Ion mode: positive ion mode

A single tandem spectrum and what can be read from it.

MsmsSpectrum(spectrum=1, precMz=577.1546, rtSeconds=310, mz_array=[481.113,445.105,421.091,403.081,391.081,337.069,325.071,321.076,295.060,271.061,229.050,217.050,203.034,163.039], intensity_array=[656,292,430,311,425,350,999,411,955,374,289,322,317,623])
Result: Composition C27H29O14+; not identified further.
Assigned peaks: 163.039 C9H7O3+; 203.034 C11H7O4+; 217.050 C12H9O4+; 229.050 C13H9O4+; 271.061 C15H11O5+; 295.060 C17H11O5+; 321.076 C19H13O5+; 325.071 C18H13O6+; 481.113 C25H21O10+ loss of C2H8O4
Ranked candidates for C27H30O15 [M+H-H2O]+: Vicenin 2, O=c1cc(-c2ccc(O)cc2)oc2c(C3OC(CO)C(O)C(O)C3O)c(O)c(C3OC(CO)C(O)C(O)C3O)c(O)c12 0.30; other 0.70
